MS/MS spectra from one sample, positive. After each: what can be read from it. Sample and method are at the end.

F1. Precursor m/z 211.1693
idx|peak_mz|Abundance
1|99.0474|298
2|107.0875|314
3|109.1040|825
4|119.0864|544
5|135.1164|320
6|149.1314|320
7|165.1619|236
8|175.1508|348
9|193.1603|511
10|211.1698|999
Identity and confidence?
Tentative composition C13H23O2+. Some main peaks are unassigned, so the spectrum may be mixed. Eluted at 3.6 min.

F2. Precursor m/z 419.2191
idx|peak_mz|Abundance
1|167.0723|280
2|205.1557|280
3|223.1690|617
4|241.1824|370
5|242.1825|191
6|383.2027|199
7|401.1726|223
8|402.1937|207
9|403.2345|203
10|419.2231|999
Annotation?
Precursor loses NH3 to 402.1937. No confident formula. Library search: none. Eluted at 3.6 min.

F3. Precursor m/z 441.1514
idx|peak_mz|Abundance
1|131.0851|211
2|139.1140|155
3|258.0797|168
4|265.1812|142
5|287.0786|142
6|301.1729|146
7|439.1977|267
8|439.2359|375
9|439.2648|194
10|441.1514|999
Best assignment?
Tentative composition C22H26NaO8+. Another ion of the same compound would help confirm this. Eluted at 3.6 min.

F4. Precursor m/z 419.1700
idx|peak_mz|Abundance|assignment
1|167.0703|490|C9H11O3+
2|173.0600|240|C11H9O2+
3|181.0515|240|C9H9O4+
4|217.0888|282|
5|315.0831|291|C17H15O6+
6|330.1098|999|
7|351.1201|328|C21H19O5+
8|383.1527|759|C22H23O6+
9|384.1571|513|
10|401.1575|421|C22H25O7+
What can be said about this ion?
C22H27O8+; most likely C22H26O8 as [M+H]+. No structure assigned. (p = 0.81). Eluted at 3.7 min.
Chance of each structure for C22H26O8 [M+H]+: syringaresinol, COc1cc(C2OCC3C(c4cc(OC)c(O)c(OC)c4)OCC23)cc(OC)c1O 21% | COc1ccc(C2OC(O)C3C(c4ccc(OC)c(OC)c4)OC(O)C23)cc1OC 8% | not listed 71%

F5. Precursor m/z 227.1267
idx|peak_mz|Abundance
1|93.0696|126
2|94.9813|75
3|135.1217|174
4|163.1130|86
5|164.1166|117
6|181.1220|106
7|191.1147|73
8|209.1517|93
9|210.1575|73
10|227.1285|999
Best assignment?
Tentative composition C12H19O4+. Eluted at 3.7 min.

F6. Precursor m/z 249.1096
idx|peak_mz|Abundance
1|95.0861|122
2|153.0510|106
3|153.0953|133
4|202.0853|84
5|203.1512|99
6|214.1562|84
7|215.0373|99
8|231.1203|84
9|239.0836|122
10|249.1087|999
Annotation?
Tentative composition C12H18NaO4+. Another ion of the same compound would help confirm this. Eluted at 3.7 min.

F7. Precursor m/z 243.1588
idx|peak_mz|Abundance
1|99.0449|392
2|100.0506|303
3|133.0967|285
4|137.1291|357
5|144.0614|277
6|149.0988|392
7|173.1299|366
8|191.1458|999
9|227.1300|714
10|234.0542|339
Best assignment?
Tentative composition C13H23O4+. This scan alone may not settle the call. Some main peaks are unassigned, so the spectrum may be mixed. Eluted at 3.7 min.

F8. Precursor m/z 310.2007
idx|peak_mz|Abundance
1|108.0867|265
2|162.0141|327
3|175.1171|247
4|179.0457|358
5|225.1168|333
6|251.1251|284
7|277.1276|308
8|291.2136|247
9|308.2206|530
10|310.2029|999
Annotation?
Tentative composition C17H28NO4+. This scan alone may not settle the call. Some main peaks are unassigned, so the spectrum may be mixed. Eluted at 3.7 min.

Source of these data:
Species: Homo sapiens
MS platform: maXis
Preparation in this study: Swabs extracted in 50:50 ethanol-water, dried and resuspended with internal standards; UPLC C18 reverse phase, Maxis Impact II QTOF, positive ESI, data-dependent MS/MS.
This injection: time: Week 9; method: reverse phase C18, positive ESI, Maxis Impact II; material: skin swab, armpit; clinical group: healthy
Project: Lululemon clothes study
Keywords: clothes, beauty
